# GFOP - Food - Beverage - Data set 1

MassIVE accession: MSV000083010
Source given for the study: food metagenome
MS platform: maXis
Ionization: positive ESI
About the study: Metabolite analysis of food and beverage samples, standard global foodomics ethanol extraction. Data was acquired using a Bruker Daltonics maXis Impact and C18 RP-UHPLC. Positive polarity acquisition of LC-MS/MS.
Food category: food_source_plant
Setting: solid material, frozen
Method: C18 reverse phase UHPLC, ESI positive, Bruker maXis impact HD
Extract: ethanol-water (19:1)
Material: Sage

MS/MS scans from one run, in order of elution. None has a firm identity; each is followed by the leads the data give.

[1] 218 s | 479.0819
m/z: 177.0539; ab: 2
m/z: 303.0500; ab: 100; assignment: C15H11O7+ (loss of C6H8O6)
m/z: 304.0538; ab: 19
m/z: 305.0554; ab: 3
Assignment: Tentatively Quercetin-3-O-glucuronide, O=C(O)C1OC(Oc2c(-c3ccc(O)c(O)c3)oc3cc(O)cc(O)c3c2=O)C(O)C(O)C1O or a related isomer (C21H18O13, [M+H]+). Class: Flavonoids. Confidence 0.57.
Chance of each structure for C21H18O13 [M+H]+: Quercetin-3-O-glucuronide, O=C(O)C1OC(Oc2c(-c3ccc(O)c(O)c3)oc3cc(O)cc(O)c3c2=O)C(O)C(O)C1O 10%; Quercetin 7-glucuronide, O=C(O)C1OC(Oc2cc(O)c3c(=O)c(O)c(-c4ccc(O)c(O)c4)oc3c2)C(O)C(O)C1O 4%; something else 86%

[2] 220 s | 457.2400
m/z: 109.0270; ab: 5
m/z: 131.0846; ab: 4; assignment: C10H11+
m/z: 145.0288; ab: 31; assignment: C9H5O2+
m/z: 147.0452; ab: 7
m/z: 149.0623; ab: 5
m/z: 163.0422; ab: 9
m/z: 173.1320; ab: 2
m/z: 177.0541; ab: 77; assignment: C10H9O3+
m/z: 178.0574; ab: 10
m/z: 193.1596; ab: 2
m/z: 201.0381; ab: 4
m/z: 203.0531; ab: 6; assignment: C6H12NaO6+
m/z: 209.1526; ab: 3; assignment: C13H21O2+
m/z: 277.1765; ab: 17; assignment: C15H26NaO3+ (loss of C6H12O6)
m/z: 278.1782; ab: 3
m/z: 279.0923; ab: 3
m/z: 279.1913; ab: 10
m/z: 280.1942; ab: 4
m/z: 321.1002; ab: 2
m/z: 454.1413; ab: 2
m/z: 455.2237; ab: 3
m/z: 457.2401; ab: 100; assignment: precursor
Assignment: Likely formula C21H38O9 ([M+Na]+, ion C21H38NaO9+). This scan alone may not settle the call. Confidence 0.83.

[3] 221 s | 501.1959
m/z: 83.0498; ab: 9; assignment: C5H7O+
m/z: 85.0291; ab: 10; assignment: C4H5O2+
m/z: 91.0536; ab: 8; assignment: C7H7+
m/z: 97.0278; ab: 6; assignment: C5H5O2+
m/z: 111.0437; ab: 22; assignment: C6H7O2+
m/z: 119.0486; ab: 9; assignment: C8H7O+
m/z: 127.0394; ab: 7; assignment: C6H7O3+
m/z: 129.0546; ab: 15; assignment: C6H9O3+
m/z: 145.0758; ab: 57
m/z: 146.0791; ab: 6
m/z: 151.0750; ab: 100; assignment: C9H11O2+
m/z: 152.0783; ab: 15
m/z: 163.0388; ab: 17; assignment: C9H7O3+
m/z: 163.0840; ab: 6
m/z: 166.0729; ab: 20
m/z: 171.0653; ab: 63; assignment: C8H11O4+
m/z: 172.0696; ab: 5
m/z: 177.0553; ab: 6; assignment: C10H9O3+
m/z: 189.0546; ab: 9; assignment: C11H9O3+
m/z: 207.0667; ab: 10
m/z: 455.2302; ab: 5
m/z: 499.2132; ab: 14
Assignment: Ion formula probably C21H34NaO12+. This scan alone may not settle the call. Confidence 0.70.
Chance of each structure for C21H34O12 [M+Na]+: CC(C)(O)C1CC=C(C(=O)OC2OC(COC3OCC(O)C(O)C3O)C(O)C(O)C2O)CC1 10%; something else 90%

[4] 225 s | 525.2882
m/z: 121.0285; ab: 2
m/z: 135.0428; ab: 7
m/z: 145.0291; ab: 6; assignment: C9H5O2+
m/z: 147.0443; ab: 3
m/z: 161.0982; ab: 2
m/z: 163.0390; ab: 100; assignment: C9H7O3+
m/z: 164.0433; ab: 9
m/z: 181.0490; ab: 4
m/z: 219.1018; ab: 16; assignment: C13H15O3+
m/z: 327.0853; ab: 2
m/z: 525.2888; ab: 59; assignment: precursor
Assignment: [M+Na]+ of C22H46O12; best candidate, uncertain: undecaethylene glycol, OCCOCCOCCOCCOCCOCCOCCOCCOCCOCCOCCO. Class: Organooxygen compounds. This ion alone may not settle the call. Confidence 0.66.

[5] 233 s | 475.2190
m/z: 119.0497; ab: 2
m/z: 135.0457; ab: 5
m/z: 145.0265; ab: 4
m/z: 147.0442; ab: 21; assignment: C9H7O2+
m/z: 147.1158; ab: 4
m/z: 148.0457; ab: 3
m/z: 163.0393; ab: 100; assignment: C9H7O3+
m/z: 164.0430; ab: 6
m/z: 174.9690; ab: 12
m/z: 177.0538; ab: 18; assignment: C10H9O3+
m/z: 181.0509; ab: 3
m/z: 187.1142; ab: 2
m/z: 200.9488; ab: 7
m/z: 209.1526; ab: 5; assignment: C13H21O2+
m/z: 218.9600; ab: 2
m/z: 287.0535; ab: 9
m/z: 303.0480; ab: 6
m/z: 307.0821; ab: 10
m/z: 314.1392; ab: 4
m/z: 325.0955; ab: 4
m/z: 391.1967; ab: 3
m/z: 433.2086; ab: 4
Assignment: Ion formula probably C22H35O11+. This scan alone may not settle the call. Confidence 0.61.

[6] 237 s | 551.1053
m/z: 109.0307; ab: 5
m/z: 147.0467; ab: 5
m/z: 159.0293; ab: 3
m/z: 163.0404; ab: 32
m/z: 163.1061; ab: 4
m/z: 164.0447; ab: 6
m/z: 177.0561; ab: 5
m/z: 181.0521; ab: 3
m/z: 217.1192; ab: 3
m/z: 219.1018; ab: 5; assignment: C13H15O3+
m/z: 287.0499; ab: 4
m/z: 303.0504; ab: 100; assignment: C15H11O7+
m/z: 304.0527; ab: 22
m/z: 305.0503; ab: 4; assignment: C11H13O10+
m/z: 355.1775; ab: 5
Assignment: Likely Quercetin 3-O-malonylglucoside, O=C(O)CC(=O)OCC1OC(Oc2c(-c3ccc(O)c(O)c3)oc3cc(O)cc(O)c3c2=O)C(O)C(O)C1O or a close isomer (C24H22O15, [M+H]+). Class: Flavonoids. Confidence 0.86.

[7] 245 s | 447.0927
m/z: 271.0603; ab: 100; assignment: C15H11O5+ (loss of C6H8O6)
m/z: 272.0632; ab: 18
m/z: 273.0650; ab: 2
m/z: 287.0553; ab: 11; assignment: C15H11O6+ (loss of C6H8O5)
Assignment: Likely apigenin-7-O-glucuronide, O=C(O)C1OC(Oc2cc(O)c3c(=O)cc(-c4ccc(O)cc4)oc3c2)C(O)C(O)C1O or a close isomer (C21H18O11, [M+H]+). Class: Flavonoids. Confidence 0.77.
Chance of each structure for C21H18O11 [M+H]+: apigenin-7-O-glucuronide, O=C(O)C1OC(Oc2cc(O)c3c(=O)cc(-c4ccc(O)cc4)oc3c2)C(O)C(O)C1O 18%; baicalin, O=C(O)C1OC(Oc2cc3oc(-c4ccccc4)cc(=O)c3c(O)c2O)C(O)C(O)C1O 8%; something else 74%

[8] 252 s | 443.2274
m/z: 85.0291; ab: 13; assignment: C4H5O2+
m/z: 95.0849; ab: 13; assignment: C7H11+
m/z: 107.0859; ab: 30; assignment: C8H11+
m/z: 109.0281; ab: 15; assignment: C6H5O2+
m/z: 121.0285; ab: 14; assignment: C7H5O2+
m/z: 121.1010; ab: 57; assignment: C9H13+
m/z: 127.0383; ab: 52; assignment: C6H7O3+
m/z: 135.1172; ab: 52; assignment: C10H15+
m/z: 145.0532; ab: 11
m/z: 147.0419; ab: 8
m/z: 149.1316; ab: 13; assignment: C11H17+
m/z: 159.0280; ab: 13; assignment: C6H7O5+
m/z: 159.1175; ab: 9; assignment: C12H15+
m/z: 163.0377; ab: 41
m/z: 175.1471; ab: 30; assignment: C13H19+
m/z: 177.1637; ab: 100; assignment: C13H21+
m/z: 178.1693; ab: 21
m/z: 187.1509; ab: 8
m/z: 231.0497; ab: 12; assignment: C9H11O7+
m/z: 255.0151; ab: 11
m/z: 271.0609; ab: 71
m/z: 273.0276; ab: 12
Assignment: Likely formula C22H34O9 ([M+H]+, ion C22H35O9+). Confidence 0.74.

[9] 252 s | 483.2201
m/z: 121.1006; ab: 4; assignment: C9H13+
m/z: 139.0376; ab: 2
m/z: 147.0438; ab: 2; assignment: C9H7O2+
m/z: 159.0287; ab: 2; assignment: C6H7O5+
m/z: 163.0380; ab: 11; assignment: C9H7O3+
m/z: 175.1470; ab: 3
m/z: 177.0553; ab: 4; assignment: C10H9O3+
m/z: 219.1757; ab: 2
m/z: 227.0548; ab: 2; assignment: C10H11O6+
m/z: 235.1707; ab: 4
m/z: 255.0177; ab: 3
m/z: 271.0486; ab: 2
m/z: 273.0289; ab: 3
m/z: 289.0544; ab: 9; assignment: C11H13O9+ (loss of C11H23NaO)
m/z: 379.0317; ab: 2
m/z: 397.2230; ab: 11; assignment: C21H33O7+ (loss of CH3NaO3)
m/z: 413.1812; ab: 4; assignment: C20H29O9+ (loss of C2H7NaO)
m/z: 439.2292; ab: 44; assignment: C21H36NaO8+ (loss of CO2)
m/z: 440.2339; ab: 10
m/z: 480.1924; ab: 3
m/z: 481.1651; ab: 9
m/z: 483.2208; ab: 100; assignment: precursor
Assignment: Likely formula C22H36O10 ([M+Na]+, ion C22H36NaO10+). This scan alone may not settle the call. Confidence 0.92.

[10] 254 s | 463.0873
m/z: 107.0858; ab: 3
m/z: 121.1015; ab: 7; assignment: C9H13+
m/z: 127.0389; ab: 2
m/z: 135.1167; ab: 3
m/z: 137.1327; ab: 3
m/z: 177.1640; ab: 32
m/z: 178.1678; ab: 4
m/z: 195.1753; ab: 6
m/z: 213.1838; ab: 3
m/z: 287.0551; ab: 100; assignment: C15H11O6+ (loss of C6H8O6)
m/z: 288.0582; ab: 17
m/z: 289.0616; ab: 2
m/z: 463.0872; ab: 9; assignment: precursor
Assignment: Likely Luteolin 7-glucuronide, O=C(O)C1OC(Oc2cc(O)c3c(=O)cc(-c4ccc(O)c(O)c4)oc3c2)C(O)C(O)C1O or a close isomer (C21H18O12, [M+H]+). Class: Flavonoids. Confidence 0.76.
Chance of each structure: Scutellarein-7-glucuronide, O=C(O)C1OC(Oc2cc3oc(-c4ccc(O)cc4)cc(=O)c3c(O)c2O)C(O)C(O)C1O as [M+H]+ 30%; O=C(O)C1OC(Oc2cc3c(O)cc(O)cc3[o+]c2-c2ccc(O)c(O)c2)C(O)C(O)C1O as [M]+ 4%; Luteolin 7-glucuronide, O=C(O)C1OC(Oc2cc(O)c3c(=O)cc(-c4ccc(O)c(O)c4)oc3c2)C(O)C(O)C1O as [M+H]+ 4%; Isoscutellarein 8-o-glucuronide, O=C(O)C1OC(Oc2c(O)cc(O)c3c(=O)cc(-c4ccc(O)cc4)oc23)C(O)C(O)C1O as [M+H]+ 3%; something else 59%

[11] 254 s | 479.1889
m/z: 147.0431; ab: 8; assignment: C9H7O2+
m/z: 149.1349; ab: 4
m/z: 151.0380; ab: 7; assignment: C8H7O3+
m/z: 163.0395; ab: 13; assignment: C9H7O3+
m/z: 177.1632; ab: 13; assignment: C13H21+
m/z: 231.1335; ab: 9
m/z: 245.0609; ab: 8
m/z: 271.0433; ab: 6; assignment: C9H12NaO8+
m/z: 287.0543; ab: 6
m/z: 289.0529; ab: 20; assignment: C9H14NaO9+ (loss of C13H18O)
m/z: 301.0703; ab: 13
m/z: 303.0510; ab: 5
m/z: 317.0584; ab: 4
m/z: 375.1801; ab: 5; assignment: C21H27O6+ (loss of CH5NaO4)
m/z: 393.1877; ab: 35; assignment: C19H30NaO7+ (loss of C3H2O3)
m/z: 394.1932; ab: 10
m/z: 413.1848; ab: 7
m/z: 417.1910; ab: 6
m/z: 435.1996; ab: 65; assignment: C21H32NaO8+ (loss of CO2)
m/z: 436.2019; ab: 18
m/z: 439.2315; ab: 20
m/z: 479.1884; ab: 100; assignment: precursor
Assignment: Likely formula C22H32O10 ([M+Na]+, ion C22H32NaO10+). This scan alone may not settle the call. Confidence 0.76.
Chance of each structure for C22H32O10 [M+Na]+: CC1=CC(=O)CC(C)(C)C1C=CC(C)OC1OC(COC(=O)CC(=O)O)C(O)C(O)C1O (in silico) 10%; something else 90%

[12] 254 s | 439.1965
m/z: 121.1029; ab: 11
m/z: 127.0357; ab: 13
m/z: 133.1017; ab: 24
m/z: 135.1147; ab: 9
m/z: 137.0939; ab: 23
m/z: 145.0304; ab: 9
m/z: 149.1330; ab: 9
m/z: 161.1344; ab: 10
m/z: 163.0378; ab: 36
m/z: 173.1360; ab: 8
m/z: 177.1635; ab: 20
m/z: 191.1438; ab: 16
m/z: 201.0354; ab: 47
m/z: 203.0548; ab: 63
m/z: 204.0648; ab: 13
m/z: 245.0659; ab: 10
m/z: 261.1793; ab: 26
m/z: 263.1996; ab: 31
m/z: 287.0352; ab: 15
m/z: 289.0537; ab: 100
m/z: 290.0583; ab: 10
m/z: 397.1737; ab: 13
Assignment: Ion formula probably C23H27N4O5+. This scan alone may not settle the call.

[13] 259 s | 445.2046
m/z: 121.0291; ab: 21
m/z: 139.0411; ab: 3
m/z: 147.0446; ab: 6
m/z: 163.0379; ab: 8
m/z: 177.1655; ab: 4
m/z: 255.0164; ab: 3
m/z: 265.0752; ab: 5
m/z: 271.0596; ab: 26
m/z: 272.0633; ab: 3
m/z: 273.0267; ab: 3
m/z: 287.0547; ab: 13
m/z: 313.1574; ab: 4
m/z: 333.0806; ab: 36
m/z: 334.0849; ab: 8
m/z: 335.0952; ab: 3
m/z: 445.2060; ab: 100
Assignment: Ion formula C19H34NaO10+; adduct and structure open. This scan alone may not settle the call.

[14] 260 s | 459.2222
m/z: 97.0286; ab: 4; assignment: C5H5O2+
m/z: 109.1015; ab: 14; assignment: C8H13+
m/z: 119.0865; ab: 5; assignment: C9H11+
m/z: 121.1015; ab: 5; assignment: C9H13+
m/z: 127.0379; ab: 6
m/z: 133.1009; ab: 21; assignment: C10H13+
m/z: 135.1171; ab: 24; assignment: C10H15+
m/z: 137.0962; ab: 20; assignment: C9H13O+
m/z: 149.1329; ab: 9; assignment: C11H17+
m/z: 151.1117; ab: 8; assignment: C10H15O+
m/z: 151.1467; ab: 8
m/z: 163.0408; ab: 7
m/z: 173.1328; ab: 4
m/z: 175.1472; ab: 18; assignment: C13H19+
m/z: 177.1629; ab: 10; assignment: C13H21+
m/z: 191.1438; ab: 12; assignment: C13H19O+
m/z: 193.1580; ab: 19; assignment: C13H21O+
m/z: 209.1526; ab: 6
m/z: 211.1694; ab: 14; assignment: C13H23O2+
m/z: 212.1728; ab: 4
m/z: 287.0566; ab: 100
m/z: 288.0570; ab: 5
Assignment: Likely formula C22H34O10 ([M+H]+, ion C22H35O10+). Confidence 0.87.
Chance of each structure for C22H34O10 [M+H]+: CC1=CC(=O)CC(C)(C)C1CCC(C)OC1OC(COC(=O)CC(=O)O)C(O)C(O)C1O 47%; something else 53%

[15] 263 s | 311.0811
m/z: 92.0499; ab: 18; assignment: C6H6N+
m/z: 93.0548; ab: 2
m/z: 108.0446; ab: 34; assignment: C6H6NO+
m/z: 109.0472; ab: 3
m/z: 110.0605; ab: 4
m/z: 125.0584; ab: 3
m/z: 127.0498; ab: 4
m/z: 141.0533; ab: 4
m/z: 154.0610; ab: 11; assignment: C6H8N3O2+ (loss of C6H7NO2S)
m/z: 155.0690; ab: 7
m/z: 156.0116; ab: 39; assignment: C6H6NO2S+ (loss of C6H9N3O2)
m/z: 156.0768; ab: 100; assignment: C6H10N3O2+ (loss of C6H5NO2S)
m/z: 157.0149; ab: 2
m/z: 157.0789; ab: 7
m/z: 173.0575; ab: 7
m/z: 218.0227; ab: 10; assignment: C6H8N3O4S+ (loss of C6H7N)
m/z: 230.0797; ab: 4
m/z: 245.1035; ab: 11; assignment: C12H13N4O2+ (loss of H2O2S)
m/z: 311.0817; ab: 19; assignment: precursor
Assignment: [M+H]+ of C12H14N4O4S, probably Sulfadimethoxine, COc1cc(NS(=O)(=O)c2ccc(N)cc2)nc(OC)n1. Class: Benzene and substituted derivatives. Confidence 0.79.
Chance of each structure for C12H14N4O4S [M+H]+: Sulfadimethoxine, COc1cc(NS(=O)(=O)c2ccc(N)cc2)nc(OC)n1 79%; sulphamoprine, COc1cc(OC)nc(NS(=O)(=O)c2ccc(N)cc2)n1 9%; Sulfadoxine, COc1ncnc(NS(=O)(=O)c2ccc(N)cc2)c1OC 5%; something else 7%

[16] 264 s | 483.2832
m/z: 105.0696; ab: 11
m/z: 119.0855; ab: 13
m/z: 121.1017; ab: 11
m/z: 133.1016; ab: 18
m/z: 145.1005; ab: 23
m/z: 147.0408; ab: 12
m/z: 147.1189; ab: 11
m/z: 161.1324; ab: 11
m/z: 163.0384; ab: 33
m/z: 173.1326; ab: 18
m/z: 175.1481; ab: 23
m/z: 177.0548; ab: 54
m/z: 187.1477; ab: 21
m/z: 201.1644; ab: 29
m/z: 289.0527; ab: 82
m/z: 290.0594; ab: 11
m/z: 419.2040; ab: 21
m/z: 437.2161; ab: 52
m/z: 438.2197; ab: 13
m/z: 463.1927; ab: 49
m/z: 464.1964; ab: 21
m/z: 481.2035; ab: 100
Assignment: Low-mass fragments fit 173.1326 C13H17+, 161.1324 C12H17+, 133.1016 C10H13+, 121.1017 C9H13+, 119.0855 C9H11+, 105.0696 C8H9+.

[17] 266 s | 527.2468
m/z: 135.1154; ab: 2
m/z: 203.0523; ab: 2
m/z: 243.0473; ab: 8; assignment: C8H12NaO7+
m/z: 245.0630; ab: 10; assignment: C8H14NaO7+
m/z: 261.1836; ab: 7
m/z: 263.1981; ab: 5; assignment: C15H28NaO2+
m/z: 271.0422; ab: 3
m/z: 279.1927; ab: 14; assignment: C15H28NaO3+
m/z: 280.1973; ab: 3
m/z: 287.0374; ab: 42; assignment: C9H12NaO9+
m/z: 288.0404; ab: 5
m/z: 289.0530; ab: 100; assignment: C9H14NaO9+
m/z: 290.0565; ab: 11
m/z: 291.0558; ab: 2
m/z: 441.2454; ab: 6; assignment: C21H38NaO8+ (loss of C3H2O3)
m/z: 483.2577; ab: 17; assignment: C23H40NaO9+ (loss of CO2)
m/z: 484.2612; ab: 5
m/z: 525.2292; ab: 3
m/z: 527.2468; ab: 67; assignment: precursor
Assignment: Likely formula C24H40O11 ([M+Na]+, ion C24H40NaO11+). Confidence 0.87.

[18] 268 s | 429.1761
m/z: 85.0302; ab: 10
m/z: 93.0707; ab: 40; assignment: C7H9+
m/z: 97.0307; ab: 9
m/z: 107.0853; ab: 34; assignment: C8H11+
m/z: 109.0278; ab: 10; assignment: C6H5O2+
m/z: 121.0640; ab: 64; assignment: C8H9O+
m/z: 121.1008; ab: 99; assignment: C9H13+
m/z: 122.0678; ab: 8
m/z: 122.1048; ab: 11
m/z: 127.0394; ab: 34; assignment: C6H7O3+
m/z: 135.1169; ab: 84; assignment: C10H15+
m/z: 136.1204; ab: 9
m/z: 139.0743; ab: 9
m/z: 139.1125; ab: 8; assignment: C9H15O+
m/z: 145.0488; ab: 12; assignment: C6H9O4+
m/z: 145.1021; ab: 45; assignment: C11H13+
m/z: 146.1052; ab: 7
m/z: 159.0282; ab: 21; assignment: C6H7O5+
m/z: 163.0400; ab: 12
m/z: 163.1116; ab: 100; assignment: C11H15O+
m/z: 164.1161; ab: 12
m/z: 181.1226; ab: 71; assignment: C11H17O2+
Assignment: Likely formula C20H28O10 ([M+H]+, ion C20H29O10+). Confidence 0.86.

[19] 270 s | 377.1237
m/z: 145.0282; ab: 13; assignment: C9H5O2+
m/z: 158.0710; ab: 8
m/z: 161.0600; ab: 17; assignment: C10H9O2+
m/z: 161.0944; ab: 8
m/z: 162.0668; ab: 10; assignment: C10H10O2+•
m/z: 163.0384; ab: 8; assignment: C9H7O3+
m/z: 175.0739; ab: 16
m/z: 177.0547; ab: 45; assignment: C10H9O3+
m/z: 177.0909; ab: 11; assignment: C11H13O2+
m/z: 186.0667; ab: 12; assignment: C12H10O2+•
m/z: 187.0746; ab: 12; assignment: C12H11O2+ (loss of C7H10O6)
m/z: 188.0475; ab: 12; assignment: C11H8O3+•
m/z: 188.0813; ab: 7
m/z: 189.0891; ab: 11
m/z: 201.0912; ab: 100; assignment: C13H13O2+ (loss of C6H8O6)
m/z: 202.0943; ab: 12
m/z: 214.0647; ab: 13
m/z: 227.1055; ab: 19
m/z: 229.0878; ab: 10
m/z: 232.0725; ab: 22; assignment: C13H12O4+•
m/z: 255.1023; ab: 12; assignment: C16H15O3+ (loss of C3H6O5)
m/z: 273.1123; ab: 26; assignment: C16H17O4+ (loss of C3H4O4)
Assignment: Likely formula C19H20O8 ([M+H]+, ion C19H21O8+). Confidence 0.76.

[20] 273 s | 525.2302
m/z: 123.1182; ab: 4
m/z: 147.0437; ab: 7; assignment: C9H7O2+
m/z: 163.0390; ab: 12; assignment: C9H7O3+
m/z: 169.0482; ab: 5
m/z: 177.0553; ab: 4
m/z: 243.0503; ab: 6; assignment: C10H11O7+
m/z: 245.0645; ab: 11; assignment: C10H13O7+
m/z: 259.1675; ab: 10; assignment: C15H24NaO2+
m/z: 261.1830; ab: 6; assignment: C15H26NaO2+
m/z: 277.1803; ab: 11; assignment: C17H25O3+
m/z: 279.1920; ab: 6; assignment: C15H28NaO3+
m/z: 287.0372; ab: 15; assignment: C9H12NaO9+
m/z: 289.0532; ab: 100; assignment: C9H14NaO9+
m/z: 290.0556; ab: 11
m/z: 349.1538; ab: 7
m/z: 439.2186; ab: 6; assignment: C19H35O11+ (loss of C5H3Na)
m/z: 479.2284; ab: 5
m/z: 481.2420; ab: 13; assignment: C23H38NaO9+ (loss of CO2)
m/z: 482.2443; ab: 10
m/z: 483.2597; ab: 9
m/z: 507.2189; ab: 6; assignment: C24H36NaO10+ (loss of H2O)
m/z: 525.2300; ab: 50; assignment: precursor
Assignment: Likely formula C24H38O11 ([M+Na]+, ion C24H38NaO11+). Confidence 0.88.

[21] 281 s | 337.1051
m/z: 133.0281; ab: 18; assignment: C8H5O2+
m/z: 135.0433; ab: 3
m/z: 137.0242; ab: 18; assignment: C7H5O3+
m/z: 145.0287; ab: 11; assignment: C9H5O2+ (loss of C9H13NaO3)
m/z: 147.0424; ab: 19; assignment: C7H8NaO2+ (loss of C11H10O3)
m/z: 149.0240; ab: 4
m/z: 150.0298; ab: 16
m/z: 163.0379; ab: 10
m/z: 165.0178; ab: 100; assignment: C8H5O4+ (loss of C10H13NaO)
m/z: 166.0234; ab: 7
m/z: 177.0167; ab: 4
m/z: 177.0550; ab: 7; assignment: C10H9O3+ (loss of C8H9NaO2)
m/z: 179.0350; ab: 21
m/z: 194.0192; ab: 5
m/z: 337.1034; ab: 23; assignment: precursor
Assignment: [M+Na]+ of C18H18O5, probably Diethylene glycol dibenzoate, O=C(OCCOCCOC(=O)c1ccccc1)c1ccccc1. This ion alone may not settle the call. Confidence 0.75.

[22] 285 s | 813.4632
m/z: 125.0964; ab: 14; assignment: C8H13O+
m/z: 145.0493; ab: 31; assignment: C6H9O4+
m/z: 163.0603; ab: 17; assignment: C6H11O5+
m/z: 187.1479; ab: 19; assignment: C14H19+
m/z: 189.1626; ab: 11
m/z: 201.1639; ab: 27; assignment: C15H21+
m/z: 205.1587; ab: 15; assignment: C14H21O+
m/z: 213.1644; ab: 15; assignment: C16H21+
m/z: 219.1742; ab: 23; assignment: C15H23O+
m/z: 235.1686; ab: 12; assignment: C15H23O2+
m/z: 247.1692; ab: 15; assignment: C16H23O2+
m/z: 261.1859; ab: 10; assignment: C17H25O2+
m/z: 389.3201; ab: 13; assignment: C29H41+
m/z: 407.3311; ab: 69; assignment: C29H43O+
m/z: 408.3339; ab: 22
m/z: 409.3455; ab: 9; assignment: C29H45O+
m/z: 423.3274; ab: 11; assignment: C29H43O2+
m/z: 435.3258; ab: 38; assignment: C30H43O2+
m/z: 436.3274; ab: 15
m/z: 453.3371; ab: 100; assignment: C30H45O3+
m/z: 454.3391; ab: 35
m/z: 471.3451; ab: 9; assignment: C30H47O4+
Assignment: Tentatively CC1(C)CCC2(C(=O)OC3OC(COC4OC(CO)C(O)C(O)C4O)C(O)C(O)C3O)CCC3(C)C(=CCC4C5(C)CC(O)C(O)C(C)(C)C5CCC43C)C2C1O or a related isomer (C42H68O15, [M+H]+). Class: Prenol lipids. Confidence 0.52.
